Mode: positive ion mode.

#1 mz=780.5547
146.983 79 C2H5NaO4P+
184.075 6
575.508 38 C37H67O4+
597.490 100
721.483 69 C39H71NaO8P+ (C3H9N lost)
780.557 46 precursor
Call: C42H80NNaO8P+; most likely C42H80NO8P as [M+Na]+. No structure assigned. Likely class: Glycerophospholipids. Observed at 1142 s.

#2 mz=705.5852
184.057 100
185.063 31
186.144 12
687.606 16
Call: Best ion formula, uncertain: C47H77O4+. This scan alone may not settle the call. Much of the strong signal is not assigned to this ion. Observed at 1117 s.

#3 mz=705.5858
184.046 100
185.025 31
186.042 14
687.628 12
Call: Best ion formula, uncertain: C47H77O4+. This scan alone may not settle the call. Much of the strong signal is not assigned to this ion. Observed at 1108 s.

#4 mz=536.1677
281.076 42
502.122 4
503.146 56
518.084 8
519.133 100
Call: Reads as siloxane background ion. This scan alone may not settle the call. Observed at 1138 s.

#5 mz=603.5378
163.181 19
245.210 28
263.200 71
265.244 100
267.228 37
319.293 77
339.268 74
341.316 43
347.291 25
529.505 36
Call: Best ion formula, uncertain: C39H71O4+. Much of the strong signal is not assigned to this ion. Observed at 1052 s.

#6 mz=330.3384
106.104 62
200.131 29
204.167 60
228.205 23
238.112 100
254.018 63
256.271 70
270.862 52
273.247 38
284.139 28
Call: Best ion formula, uncertain: C20H44NO2+. Much of the strong signal is not assigned to this ion. Observed at 1083 s.

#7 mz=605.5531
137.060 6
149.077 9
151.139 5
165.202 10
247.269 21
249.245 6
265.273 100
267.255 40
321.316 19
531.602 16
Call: Best ion formula, uncertain: C39H73O4+. This scan alone may not settle the call. Much of the strong signal is not assigned to this ion. Observed at 1138 s.

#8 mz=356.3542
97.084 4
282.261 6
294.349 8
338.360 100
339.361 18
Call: Best ion formula, uncertain: C22H46NO2+. Much of the strong signal is not assigned to this ion. Observed at 1101 s.

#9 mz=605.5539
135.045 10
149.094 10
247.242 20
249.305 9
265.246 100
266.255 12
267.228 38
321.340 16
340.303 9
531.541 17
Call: Best ion formula, uncertain: C39H73O4+. Much of the strong signal is not assigned to this ion. Observed at 1055 s.

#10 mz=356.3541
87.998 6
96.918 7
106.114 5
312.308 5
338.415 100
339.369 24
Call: Ion formula C22H46NO2+; adduct and structure open. This scan alone may not settle the call. Much of the strong signal is not assigned to this ion. Observed at 1082 s.

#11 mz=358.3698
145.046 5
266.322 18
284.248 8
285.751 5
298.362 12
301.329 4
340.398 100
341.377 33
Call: Best ion formula, uncertain: C22H48NO2+. Much of the strong signal is not assigned to this ion. Observed at 1087 s.

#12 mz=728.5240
146.983 100 C2H5NaO4P+
523.475 42 C33H63O4+
543.498 4
544.501 9
545.454 36
669.445 12
728.526 4 precursor
Call: C38H76NNaO8P+; most likely C38H76NO8P as [M+Na]+. No structure assigned. Likely class: Glycerophospholipids. Observed at 1111 s.

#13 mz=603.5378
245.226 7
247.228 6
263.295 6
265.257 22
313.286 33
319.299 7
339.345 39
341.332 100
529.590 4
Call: Best ion formula, uncertain: C39H71O4+. This scan alone may not settle the call. Much of the strong signal is not assigned to this ion. Observed at 1061 s.

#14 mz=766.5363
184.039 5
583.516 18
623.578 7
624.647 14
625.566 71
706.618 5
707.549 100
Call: Ion formula C41H78NNaO8P+; adduct and structure open. This scan alone may not settle the call. Observed at 1095 s.

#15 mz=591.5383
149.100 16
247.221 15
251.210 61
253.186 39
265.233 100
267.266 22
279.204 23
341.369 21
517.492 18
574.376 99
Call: Best ion formula, uncertain: C38H71O4+. This scan alone may not settle the call. Much of the strong signal is not assigned to this ion. Observed at 1081 s.

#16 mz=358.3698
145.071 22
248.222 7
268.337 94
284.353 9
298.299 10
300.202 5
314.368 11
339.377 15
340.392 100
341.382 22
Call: Best ion formula, uncertain: C22H48NO2+. This scan alone may not settle the call. Much of the strong signal is not assigned to this ion. Observed at 1076 s.

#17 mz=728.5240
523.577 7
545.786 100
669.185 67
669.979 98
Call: Ion formula C38H76NNaO8P+; adduct and structure open. This scan alone may not settle the call. Much of the strong signal is not assigned to this ion. Observed at 1101 s.

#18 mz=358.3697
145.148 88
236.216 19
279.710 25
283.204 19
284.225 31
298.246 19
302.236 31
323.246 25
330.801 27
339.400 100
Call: Best ion formula, uncertain: C22H48NO2+. Much of the strong signal is not assigned to this ion. Observed at 1047 s.

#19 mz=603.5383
95.086 97 C7H11+
97.065 18 C6H9O+
97.102 56 C7H13+
109.102 62 C8H13+
111.117 19 C8H15+
121.102 31 C9H13+
123.118 33 C9H15+
135.118 27 C10H15+
341.307 92 C21H41O3+
603.538 100 precursor
Call: C39H71O4+; most likely C39H72O5 as [M+H-H2O]+. No structure assigned. Likely class: Glycerolipids. Observed at 1090 s.

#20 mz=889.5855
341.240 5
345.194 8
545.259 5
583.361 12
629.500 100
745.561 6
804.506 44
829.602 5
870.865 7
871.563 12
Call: Best ion formula, uncertain: C47H86O13P+. This scan alone may not settle the call. Observed at 1080 s.

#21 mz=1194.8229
219.175 47 C15H23O+
415.177 13 C23H27O7+
563.230 100
619.293 60
675.356 63 C40H51O9+
729.296 13 C41H45O12+
731.419 77 C44H59O9+
787.482 26 C48H67O9+
843.545 26 C52H75O9+
899.607 25 C56H83O9+
Call: Best ion formula, uncertain: C73H112NO12+. Observed at 1146 s.

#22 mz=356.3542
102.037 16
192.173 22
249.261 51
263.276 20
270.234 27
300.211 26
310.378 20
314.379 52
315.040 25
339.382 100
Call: Ion formula C22H46NO2+; adduct and structure open. Much of the strong signal is not assigned to this ion. Observed at 1073 s.

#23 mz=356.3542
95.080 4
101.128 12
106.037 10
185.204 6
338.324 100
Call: Ion formula C22H46NO2+; adduct and structure open. Much of the strong signal is not assigned to this ion. Observed at 1063 s.

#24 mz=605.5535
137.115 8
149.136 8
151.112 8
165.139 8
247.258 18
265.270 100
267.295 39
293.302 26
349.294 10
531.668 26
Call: Best ion formula, uncertain: C39H73O4+. Much of the strong signal is not assigned to this ion. Observed at 1121 s.

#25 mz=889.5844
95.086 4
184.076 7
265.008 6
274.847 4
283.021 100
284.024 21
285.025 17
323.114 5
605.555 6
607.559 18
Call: Best ion formula, uncertain: C47H86O13P+. This scan alone may not settle the call. Observed at 1120 s.

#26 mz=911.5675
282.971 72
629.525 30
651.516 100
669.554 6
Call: Tentatively the lipid PI 38:3 (C47H85O13P, [M+Na]+). This scan alone may not settle the call. Observed at 1078 s.

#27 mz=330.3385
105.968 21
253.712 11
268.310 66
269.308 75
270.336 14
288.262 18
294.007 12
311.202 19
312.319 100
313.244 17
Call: Best ion formula, uncertain: C20H44NO2+. Much of the strong signal is not assigned to this ion. Observed at 1064 s.

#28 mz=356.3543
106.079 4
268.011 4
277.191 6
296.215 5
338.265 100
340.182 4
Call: Best ion formula, uncertain: C22H46NO2+. Much of the strong signal is not assigned to this ion. Observed at 1091 s.

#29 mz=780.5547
597.548 29 C37H73O5+
721.505 100 C39H73NNaO7P+•
722.155 48
Call: Best ion formula, uncertain: C42H80NNaO8P+. Observed at 1132 s.

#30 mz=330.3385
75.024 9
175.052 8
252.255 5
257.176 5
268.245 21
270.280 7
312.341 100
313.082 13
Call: Best ion formula, uncertain: C20H44NO2+. Much of the strong signal is not assigned to this ion. Observed at 1073 s.

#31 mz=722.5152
183.998 14
185.013 5
359.255 36
364.277 100 C26H36O+•
704.491 17
Call: Best ion formula, uncertain: C41H73NO7P+. This scan alone may not settle the call. Observed at 1143 s.

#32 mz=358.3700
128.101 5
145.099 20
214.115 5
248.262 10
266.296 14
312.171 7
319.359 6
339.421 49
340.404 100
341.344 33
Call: Ion formula C22H48NO2+; adduct and structure open. Observed at 1097 s.

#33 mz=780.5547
146.983 100 C2H5NaO4P+
575.507 43 C37H67O4+
597.490 60
721.483 15 C39H71NaO8P+ (C3H9N lost)
780.557 5 precursor
Call: C42H80NNaO8P+; most likely C42H80NO8P as [M+Na]+. No structure assigned. Likely class: Glycerophospholipids. Observed at 1132 s.

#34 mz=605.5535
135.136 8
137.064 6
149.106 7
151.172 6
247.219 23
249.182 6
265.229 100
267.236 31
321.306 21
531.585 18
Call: Best ion formula, uncertain: C39H73O4+. This scan alone may not settle the call. Much of the strong signal is not assigned to this ion. Observed at 1129 s.

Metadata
Sample origin: Homo sapiens
Instrument: LTQ Orbitrap Velos
Treatment: viral protein orf8 plasmid
Time: 48 h
Strain: HEK293T
Material: cells
Dataset: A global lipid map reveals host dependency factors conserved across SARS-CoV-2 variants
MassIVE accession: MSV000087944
